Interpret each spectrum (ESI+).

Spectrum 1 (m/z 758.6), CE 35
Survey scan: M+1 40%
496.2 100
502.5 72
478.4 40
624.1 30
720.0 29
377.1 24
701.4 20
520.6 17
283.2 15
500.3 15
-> Tentative composition C42H81NO8P+. The call may need more than this one scan. Retention 72.1 min.

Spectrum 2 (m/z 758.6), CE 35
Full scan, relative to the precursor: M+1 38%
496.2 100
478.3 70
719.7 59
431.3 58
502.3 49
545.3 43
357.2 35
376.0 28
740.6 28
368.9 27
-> Tentative composition C42H81NO8P+. The call may need more than this one scan. Retention 72.1 min.

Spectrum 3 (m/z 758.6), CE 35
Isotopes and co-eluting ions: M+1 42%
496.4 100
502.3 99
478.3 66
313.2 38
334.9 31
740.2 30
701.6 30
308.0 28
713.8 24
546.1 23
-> Tentative composition C42H81NO8P+. The call may need more than this one scan. Retention 72.2 min.

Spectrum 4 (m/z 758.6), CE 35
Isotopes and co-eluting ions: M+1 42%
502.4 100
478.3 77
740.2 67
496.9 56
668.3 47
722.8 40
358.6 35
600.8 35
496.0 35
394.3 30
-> Tentative composition C42H81NO8P+. The call may need more than this one scan. Retention 72.2 min.

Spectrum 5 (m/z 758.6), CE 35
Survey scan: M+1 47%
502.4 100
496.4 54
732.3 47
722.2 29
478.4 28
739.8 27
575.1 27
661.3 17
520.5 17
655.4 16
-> Tentative composition C42H81NO8P+. The call may need more than this one scan. Retention 72.2 min.

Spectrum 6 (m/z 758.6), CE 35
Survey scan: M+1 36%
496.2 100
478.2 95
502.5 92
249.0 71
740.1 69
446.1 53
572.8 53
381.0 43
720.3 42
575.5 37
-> Tentative composition C42H81NO8P+. The call may need more than this one scan. Retention 72.3 min.

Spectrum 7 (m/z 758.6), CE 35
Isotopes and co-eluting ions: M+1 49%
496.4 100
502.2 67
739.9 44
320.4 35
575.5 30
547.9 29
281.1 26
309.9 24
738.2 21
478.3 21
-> Tentative composition C42H81NO8P+. The call may need more than this one scan. Retention 72.3 min.

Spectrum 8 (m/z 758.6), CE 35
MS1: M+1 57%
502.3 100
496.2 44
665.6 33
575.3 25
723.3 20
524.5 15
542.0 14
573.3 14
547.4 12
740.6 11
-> Tentative composition C42H81NO8P+. The call may need more than this one scan. Retention 72.3 min.

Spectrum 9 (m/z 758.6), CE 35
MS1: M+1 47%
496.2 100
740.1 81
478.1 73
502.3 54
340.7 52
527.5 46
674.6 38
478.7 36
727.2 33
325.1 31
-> Tentative composition C42H81NO8P+. The call may need more than this one scan. Retention 72.4 min.

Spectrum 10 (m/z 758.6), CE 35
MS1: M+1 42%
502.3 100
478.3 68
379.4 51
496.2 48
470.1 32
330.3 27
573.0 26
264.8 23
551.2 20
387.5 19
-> Tentative composition C42H81NO8P+. The call may need more than this one scan. Retention 72.4 min.

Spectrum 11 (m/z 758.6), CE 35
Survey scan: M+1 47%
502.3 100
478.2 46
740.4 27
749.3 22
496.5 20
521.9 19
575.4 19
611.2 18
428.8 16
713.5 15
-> Tentative composition C42H81NO8P+. The call may need more than this one scan. Retention 72.5 min.

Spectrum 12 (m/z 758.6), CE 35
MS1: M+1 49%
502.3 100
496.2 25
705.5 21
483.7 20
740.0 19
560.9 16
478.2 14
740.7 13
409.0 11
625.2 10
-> Tentative composition C42H81NO8P+. The call may need more than this one scan. Retention 72.5 min.

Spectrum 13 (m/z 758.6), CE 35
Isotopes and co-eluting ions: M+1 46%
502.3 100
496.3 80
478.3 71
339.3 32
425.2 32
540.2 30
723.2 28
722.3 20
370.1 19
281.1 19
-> Tentative composition C42H81NO8P+. The call may need more than this one scan. Retention 72.5 min.

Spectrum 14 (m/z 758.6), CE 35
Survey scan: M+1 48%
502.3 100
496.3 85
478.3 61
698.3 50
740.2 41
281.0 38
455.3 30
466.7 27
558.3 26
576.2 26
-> Tentative composition C42H81NO8P+. The call may need more than this one scan. Retention 72.6 min.

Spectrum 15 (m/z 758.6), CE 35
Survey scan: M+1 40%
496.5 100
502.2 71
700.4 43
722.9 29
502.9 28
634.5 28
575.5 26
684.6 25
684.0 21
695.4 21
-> Tentative composition C42H81NO8P+. The call may need more than this one scan. Retention 72.6 min.

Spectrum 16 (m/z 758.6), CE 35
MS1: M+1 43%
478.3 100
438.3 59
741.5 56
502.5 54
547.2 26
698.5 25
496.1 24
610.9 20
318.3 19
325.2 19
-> Tentative composition C42H81NO8P+. The call may need more than this one scan. Retention 72.6 min.

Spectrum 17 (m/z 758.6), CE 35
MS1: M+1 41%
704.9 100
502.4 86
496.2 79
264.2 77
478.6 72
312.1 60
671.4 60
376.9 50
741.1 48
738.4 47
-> Tentative composition C42H81NO8P+. The call may need more than this one scan. Retention 72.7 min.

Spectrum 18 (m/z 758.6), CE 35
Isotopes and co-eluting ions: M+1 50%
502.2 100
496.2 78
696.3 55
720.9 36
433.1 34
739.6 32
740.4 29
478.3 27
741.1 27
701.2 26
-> Tentative composition C42H81NO8P+. The call may need more than this one scan. Retention 72.7 min.

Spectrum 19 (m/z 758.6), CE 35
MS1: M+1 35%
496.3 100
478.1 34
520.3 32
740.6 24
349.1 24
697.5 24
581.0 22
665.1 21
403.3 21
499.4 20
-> Tentative composition C42H81NO8P+. The call may need more than this one scan. Retention 72.7 min.

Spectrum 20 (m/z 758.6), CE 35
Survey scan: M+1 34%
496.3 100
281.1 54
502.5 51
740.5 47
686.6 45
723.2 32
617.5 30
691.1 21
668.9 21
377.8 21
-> Tentative composition C42H81NO8P+. The call may need more than this one scan. Retention 72.8 min.

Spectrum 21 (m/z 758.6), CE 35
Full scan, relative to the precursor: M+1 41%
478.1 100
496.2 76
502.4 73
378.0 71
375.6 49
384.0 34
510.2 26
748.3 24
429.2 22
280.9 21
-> Tentative composition C42H81NO8P+. The call may need more than this one scan. Retention 72.8 min.

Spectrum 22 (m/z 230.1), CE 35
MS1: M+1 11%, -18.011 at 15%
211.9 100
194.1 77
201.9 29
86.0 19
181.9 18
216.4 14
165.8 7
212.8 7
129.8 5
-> Tentative composition C10H16NO5+. The call may need more than this one scan. Retention 72.8 min.

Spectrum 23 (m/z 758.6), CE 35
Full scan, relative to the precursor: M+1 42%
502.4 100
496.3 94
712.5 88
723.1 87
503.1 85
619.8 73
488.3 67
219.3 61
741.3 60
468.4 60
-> Tentative composition C42H81NO8P+. The call may need more than this one scan. Retention 72.9 min.

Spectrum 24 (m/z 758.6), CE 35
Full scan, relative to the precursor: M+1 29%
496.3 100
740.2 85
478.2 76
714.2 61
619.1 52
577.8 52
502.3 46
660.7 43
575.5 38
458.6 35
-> Tentative composition C42H81NO8P+. The call may need more than this one scan. Retention 73.0 min.

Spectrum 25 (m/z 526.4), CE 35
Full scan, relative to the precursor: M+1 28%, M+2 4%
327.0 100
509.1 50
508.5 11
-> Tentative composition C27H60NO8+. The call may need more than this one scan. Retention 73.2 min.

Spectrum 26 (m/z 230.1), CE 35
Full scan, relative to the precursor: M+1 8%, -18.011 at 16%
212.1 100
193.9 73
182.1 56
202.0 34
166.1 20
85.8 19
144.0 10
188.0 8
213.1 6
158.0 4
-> Tentative composition C10H16NO5+. The call may need more than this one scan. Retention 73.2 min.

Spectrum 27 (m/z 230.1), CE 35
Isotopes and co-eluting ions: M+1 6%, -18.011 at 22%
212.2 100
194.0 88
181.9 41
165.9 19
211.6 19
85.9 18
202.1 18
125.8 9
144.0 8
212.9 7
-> Tentative composition C10H16NO5+. The call may need more than this one scan. Retention 73.3 min.

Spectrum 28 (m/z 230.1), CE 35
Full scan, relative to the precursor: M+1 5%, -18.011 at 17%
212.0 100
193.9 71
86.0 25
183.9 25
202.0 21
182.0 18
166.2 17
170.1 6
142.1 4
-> Tentative composition C10H16NO5+. The call may need more than this one scan. Retention 73.4 min.

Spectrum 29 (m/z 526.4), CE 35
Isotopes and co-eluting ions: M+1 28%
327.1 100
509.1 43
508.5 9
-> Tentative composition C27H60NO8+. The call may need more than this one scan. Retention 73.5 min.

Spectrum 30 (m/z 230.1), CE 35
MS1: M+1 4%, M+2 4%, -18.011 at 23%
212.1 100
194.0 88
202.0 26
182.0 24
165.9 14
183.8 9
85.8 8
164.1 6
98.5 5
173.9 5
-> Tentative composition C10H16NO5+. The call may need more than this one scan. Retention 73.5 min.

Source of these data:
Source given for the study: Solanum lycopersicum
Instrument: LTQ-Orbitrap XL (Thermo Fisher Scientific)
This injection: organism: Solanum lycopersicum; dev stage: stage 2 fruit; tissue: fruit
Data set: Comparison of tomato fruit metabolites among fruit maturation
